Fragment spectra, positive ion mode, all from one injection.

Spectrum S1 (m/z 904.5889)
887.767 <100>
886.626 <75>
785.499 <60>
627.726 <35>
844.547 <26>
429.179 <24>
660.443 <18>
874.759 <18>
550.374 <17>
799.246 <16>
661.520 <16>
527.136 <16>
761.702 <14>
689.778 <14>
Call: Best ion formula, uncertain: C47H87NO13P+. RT = 1030 s

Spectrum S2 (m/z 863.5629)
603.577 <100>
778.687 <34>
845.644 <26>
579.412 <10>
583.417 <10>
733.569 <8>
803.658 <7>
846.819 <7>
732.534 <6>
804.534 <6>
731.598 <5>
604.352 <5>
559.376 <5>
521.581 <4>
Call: Best ion formula, uncertain: C45H84O13P+. A better scan would help confirm this. RT = 1037 s

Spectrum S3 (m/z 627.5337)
341.305 <100> (C21H41O3+)
627.535 <35> (C41H71O4+ (precursor))
95.085 <29> (C7H11+)
119.085 <22> (C9H11+)
91.054 <20> (C7H7+)
109.101 <20> (C8H13+)
203.179 <19> (C15H23+)
133.101 <18> (C10H13+)
105.070 <15> (C8H9+)
93.070 <11> (C7H9+)
123.117 <10> (C9H15+)
395.315 <10> (C24H43O4+)
97.101 <10> (C7H13+)
121.101 <9> (C9H13+)
Call: Best ion formula, uncertain: C41H71O4+. RT = 1032 s

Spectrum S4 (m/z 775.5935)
146.982 <100>
592.529 <65> (C37H70NO4+)
570.547 <53> (C35H72NO4+)
716.522 <15> (C39H75NO8P+)
474.297 <6> (C24H45NO6P+)
775.595 <5> (C42H84N2O8P+ (precursor))
184.073 <5> (C5H15NO4P+)
272.296 <3>
225.221 <2>
427.221 <2>
Call: Best ion formula, uncertain: C42H84N2O8P+. A better scan would help confirm this. RT = 1167 s

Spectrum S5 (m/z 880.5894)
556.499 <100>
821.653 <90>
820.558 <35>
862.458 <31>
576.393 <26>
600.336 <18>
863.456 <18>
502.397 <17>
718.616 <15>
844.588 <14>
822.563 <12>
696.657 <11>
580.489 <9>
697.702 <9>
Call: Best ion formula, uncertain: C45H87NO13P+. A better scan would help confirm this. RT = 1037 s

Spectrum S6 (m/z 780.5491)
597.485 <100>
721.476 <58> (C39H71NaO8P+)
146.982 <53> (C2H5NaO4P+)
780.552 <41> (C42H80NNaO8P+ (precursor))
575.502 <34>
167.005 <5>
98.949 <5>
464.300 <5>
205.147 <5>
452.021 <5>
608.793 <4>
132.899 <4>
Call: Ion C42H80NNaO8P+, likely [M+Na]+ of C42H80NO8P; structure open. RT = 1138 s

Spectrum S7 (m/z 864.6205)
806.595 <100>
808.335 <35>
804.580 <15>
779.607 <11> (C43H87O9S+)
805.440 <9>
847.657 <9>
524.339 <8>
526.348 <6>
781.411 <5>
478.363 <5>
608.307 <5>
846.687 <5>
525.420 <4>
752.554 <3>
Call: Best ion formula, uncertain: C46H90NO11S+. A better scan would help confirm this. RT = 1045 s

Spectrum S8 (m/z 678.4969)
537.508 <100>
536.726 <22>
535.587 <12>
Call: Reads as inorganic or metal-containing ion. RT = 1087 s

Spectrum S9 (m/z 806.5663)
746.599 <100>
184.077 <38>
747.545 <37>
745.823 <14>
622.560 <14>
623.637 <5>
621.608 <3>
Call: Best ion formula, uncertain: C46H81NO8P+. A better scan would help confirm this. RT = 1062 s

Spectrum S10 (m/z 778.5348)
595.470 <100>
146.982 <66> (C2H5NaO4P+)
573.488 <28> (C37H65O4+)
719.463 <20> (C39H69NaO8P+)
596.474 <17>
184.073 <11>
778.535 <6> (C42H78NNaO8P+ (precursor))
463.222 <5> (C23H37NaO6P+)
574.491 <5>
313.274 <4> (C19H37O3+)
720.467 <4>
441.238 <2>
Call: Best ion formula, uncertain: C42H78NNaO8P+. RT = 1078 s

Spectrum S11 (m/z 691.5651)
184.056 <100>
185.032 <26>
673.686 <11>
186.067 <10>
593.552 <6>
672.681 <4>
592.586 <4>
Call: Reads as inorganic or metal-containing ion. A better scan would help confirm this. RT = 1032 s

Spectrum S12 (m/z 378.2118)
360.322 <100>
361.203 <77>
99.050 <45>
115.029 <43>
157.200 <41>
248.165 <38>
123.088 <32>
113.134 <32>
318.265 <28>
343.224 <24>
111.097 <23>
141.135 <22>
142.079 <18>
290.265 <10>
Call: No confident formula. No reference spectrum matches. RT = 1086 s

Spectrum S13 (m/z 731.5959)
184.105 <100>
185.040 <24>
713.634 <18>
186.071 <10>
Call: Best ion formula, uncertain: C41H82N2O6P+. What was isolated is the M+2 isotope of that ion. RT = 1118 s

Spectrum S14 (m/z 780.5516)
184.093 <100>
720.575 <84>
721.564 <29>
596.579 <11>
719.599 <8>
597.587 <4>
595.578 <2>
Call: Best ion formula, uncertain: C44H79NO8P+. A better scan would help confirm this. RT = 1029 s

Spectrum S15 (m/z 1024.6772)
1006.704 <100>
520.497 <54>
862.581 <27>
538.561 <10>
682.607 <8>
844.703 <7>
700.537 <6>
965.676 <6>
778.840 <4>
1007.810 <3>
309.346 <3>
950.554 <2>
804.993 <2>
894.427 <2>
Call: Best ion formula, uncertain: C52H98NO18+. A better scan would help confirm this. Some main peaks are unassigned, so the spectrum may be mixed. RT = 1069 s

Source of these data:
Instrument: LTQ Velos ETD
Study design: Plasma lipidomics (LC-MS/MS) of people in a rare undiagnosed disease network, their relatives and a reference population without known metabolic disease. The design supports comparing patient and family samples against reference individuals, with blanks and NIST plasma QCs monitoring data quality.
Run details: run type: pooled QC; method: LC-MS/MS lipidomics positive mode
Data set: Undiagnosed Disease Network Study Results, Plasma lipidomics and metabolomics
